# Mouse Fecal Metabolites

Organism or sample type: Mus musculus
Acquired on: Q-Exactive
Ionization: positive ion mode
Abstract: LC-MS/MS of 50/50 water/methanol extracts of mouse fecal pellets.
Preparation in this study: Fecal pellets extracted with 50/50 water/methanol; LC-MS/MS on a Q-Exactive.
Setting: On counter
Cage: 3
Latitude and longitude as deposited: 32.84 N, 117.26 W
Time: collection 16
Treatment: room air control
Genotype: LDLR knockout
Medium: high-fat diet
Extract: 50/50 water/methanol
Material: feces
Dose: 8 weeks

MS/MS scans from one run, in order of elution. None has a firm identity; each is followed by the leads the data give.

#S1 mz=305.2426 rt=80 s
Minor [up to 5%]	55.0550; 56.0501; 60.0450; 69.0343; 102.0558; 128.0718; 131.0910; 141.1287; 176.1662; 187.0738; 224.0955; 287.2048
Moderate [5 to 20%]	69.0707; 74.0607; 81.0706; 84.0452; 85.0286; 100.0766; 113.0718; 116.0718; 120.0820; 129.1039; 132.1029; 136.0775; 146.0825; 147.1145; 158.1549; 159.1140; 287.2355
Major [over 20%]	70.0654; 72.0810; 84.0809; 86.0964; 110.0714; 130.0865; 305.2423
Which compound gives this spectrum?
Likely formula C15H32N2O4 ([M+H]+, ion C15H33N2O4+). Class: Carboxylic acids and derivatives.
Peak assignments: 305.2423: C15H33N2O4+ precursor; 159.1140: C7H15N2O2+ (C8H18O2 lost); 158.1549: C9H20NO+ (C6H13NO3 lost); 132.1029: C6H14NO2+ (C9H19NO2 lost); 130.0865: C6H12NO2+ (C9H21NO2 lost); 128.0718: C6H10NO2+ (C9H23NO2 lost); 113.0718: C5H9N2O+ (C10H24O3 lost); 102.0558: C4H8NO2+; 100.0766: C5H10NO+; 86.0964: C5H12N+; 85.0286: C4H5O2+; 84.0809: C5H10N+; 84.0452: C4H6NO+; 81.0706: C6H9+; 74.0607: C3H8NO+; 72.0810: C4H10N+; 70.0654: C4H8N+; 69.0707: C5H9+; 69.0343: C4H5O+; 60.0450: C2H6NO+; 56.0501: C3H6N+; 55.0550: C4H7+

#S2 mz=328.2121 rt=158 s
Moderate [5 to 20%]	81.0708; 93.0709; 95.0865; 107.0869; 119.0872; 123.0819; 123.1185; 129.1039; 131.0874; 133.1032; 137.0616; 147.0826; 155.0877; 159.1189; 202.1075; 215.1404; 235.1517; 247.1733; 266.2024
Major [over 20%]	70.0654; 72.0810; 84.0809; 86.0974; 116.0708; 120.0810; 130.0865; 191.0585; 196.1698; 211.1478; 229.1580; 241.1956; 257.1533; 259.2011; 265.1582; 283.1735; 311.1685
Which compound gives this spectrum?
Ion formula probably C17H30NO5+.
Peak assignments: 257.1533: C17H21O2+ (H9NO3 lost); 229.1580: C16H21O+ (CH9NO4 lost); 211.1478: C16H19+ (CH11NO5 lost); 202.1075: C9H16NO4+ (C8H14O lost); 196.1698: C12H22NO+ (C5H8O4 lost); 130.0865: C6H12NO2+ (C11H18O3 lost); 120.0810: C8H10N+; 116.0708: C5H10NO2+; 95.0865: C7H11+; 93.0709: C7H9+; 86.0974: C5H12N+; 84.0809: C5H10N+; 81.0708: C6H9+; 72.0810: C4H10N+; 70.0654: C4H8N+

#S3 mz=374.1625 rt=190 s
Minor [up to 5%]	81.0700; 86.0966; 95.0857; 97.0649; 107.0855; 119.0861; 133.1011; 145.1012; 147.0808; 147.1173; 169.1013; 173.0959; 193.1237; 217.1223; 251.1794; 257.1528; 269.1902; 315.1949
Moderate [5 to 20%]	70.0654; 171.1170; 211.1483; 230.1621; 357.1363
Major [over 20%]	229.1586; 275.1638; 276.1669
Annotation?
By mass alone: 171.1170 C13H15+, 70.0654 C4H8N+.

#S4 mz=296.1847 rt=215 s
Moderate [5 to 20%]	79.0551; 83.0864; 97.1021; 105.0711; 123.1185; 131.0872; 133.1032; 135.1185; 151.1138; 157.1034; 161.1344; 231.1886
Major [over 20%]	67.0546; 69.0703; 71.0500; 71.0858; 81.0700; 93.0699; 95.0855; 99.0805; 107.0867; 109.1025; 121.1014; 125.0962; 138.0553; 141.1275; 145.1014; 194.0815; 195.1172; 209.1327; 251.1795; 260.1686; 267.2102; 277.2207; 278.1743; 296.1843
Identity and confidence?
Ion formula probably C16H26NO4+.
Peak assignments: 296.1843: C16H26NO4+ precursor; 278.1743: C16H24NO3+ (H2O lost); 195.1172: C15H15+ (CH11NO4 lost); 194.0815: C10H12NO3+ (C6H14O lost); 145.1014: C11H13+ (C5H13NO4 lost); 141.1275: C9H17O+ (C7H9NO3 lost); 138.0553: C7H8NO2+ (C9H18O2 lost); 125.0962: C8H13O+ (C8H13NO3 lost); 121.1014: C9H13+ (C7H13NO4 lost); 107.0867: C8H11+ (C8H15NO4 lost); 99.0805: C6H11O+ (C10H15NO3 lost); 97.1021: C7H13+ (C9H13NO4 lost); 95.0855: C7H11+; 93.0699: C7H9+; 83.0864: C6H11+; 81.0700: C6H9+; 79.0551: C6H7+; 71.0858: C5H11+; 71.0500: C4H7O+; 69.0703: C5H9+; 67.0546: C5H7+

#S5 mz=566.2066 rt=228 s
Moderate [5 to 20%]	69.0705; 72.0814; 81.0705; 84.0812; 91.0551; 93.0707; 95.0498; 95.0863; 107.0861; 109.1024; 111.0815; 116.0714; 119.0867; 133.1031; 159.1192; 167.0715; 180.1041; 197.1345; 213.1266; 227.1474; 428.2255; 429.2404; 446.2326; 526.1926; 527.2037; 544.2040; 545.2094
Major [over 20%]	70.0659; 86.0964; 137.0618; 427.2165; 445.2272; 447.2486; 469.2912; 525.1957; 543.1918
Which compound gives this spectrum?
By mass alone: 119.0867 C9H11+, 116.0714 C5H10NO2+, 111.0815 C7H11O+, 109.1024 C8H13+, 107.0861 C8H11+, 95.0863 C7H11+, 95.0498 C6H7O+, 93.0707 C7H9+, 91.0551 C7H7+, 86.0964 C5H12N+, 84.0812 C5H10N+, 81.0705 C6H9+, 72.0814 C4H10N+, 70.0659 C4H8N+, 69.0705 C5H9+. Often a marker: 86.0964 (leucine or isoleucine immonium), 70.0659 (proline immonium); isomers are possible.

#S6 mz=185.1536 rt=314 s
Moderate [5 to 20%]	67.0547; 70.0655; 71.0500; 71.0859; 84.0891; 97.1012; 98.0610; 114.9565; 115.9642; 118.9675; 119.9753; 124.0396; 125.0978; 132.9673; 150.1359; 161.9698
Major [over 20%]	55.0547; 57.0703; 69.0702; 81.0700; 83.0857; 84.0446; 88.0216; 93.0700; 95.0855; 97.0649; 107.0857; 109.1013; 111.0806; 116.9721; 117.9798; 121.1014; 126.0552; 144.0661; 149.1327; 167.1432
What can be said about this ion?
Precursor loses H2O to 167.1432, 2 H2O to 149.1327. By mass alone: 109.1013 C8H13+, 97.1012 C7H13+, 95.0855 C7H11+, 83.0857 C6H11+, 81.0700 C6H9+, 71.0859 C5H11+, 71.0500 C4H7O+, 69.0702 C5H9+, 67.0547 C5H7+, 57.0703 C4H9+, 55.0547 C4H7+.

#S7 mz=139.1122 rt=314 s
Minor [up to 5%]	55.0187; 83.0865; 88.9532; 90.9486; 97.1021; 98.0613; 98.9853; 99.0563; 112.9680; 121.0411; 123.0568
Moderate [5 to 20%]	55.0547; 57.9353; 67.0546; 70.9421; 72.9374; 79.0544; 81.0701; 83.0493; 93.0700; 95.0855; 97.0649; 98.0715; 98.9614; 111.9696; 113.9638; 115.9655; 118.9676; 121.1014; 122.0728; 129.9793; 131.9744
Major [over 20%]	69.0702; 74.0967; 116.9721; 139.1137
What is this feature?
Ion formula probably C9H15O+. This scan alone may not settle the call. Much of the strong signal is not assigned to this ion.

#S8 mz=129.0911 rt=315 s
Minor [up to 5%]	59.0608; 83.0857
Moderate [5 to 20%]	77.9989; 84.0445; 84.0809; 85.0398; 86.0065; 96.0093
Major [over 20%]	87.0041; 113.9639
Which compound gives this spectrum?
By mass alone: 85.0398 C3H5N2O+, 84.0809 C5H10N+, 84.0445 C4H6NO+.
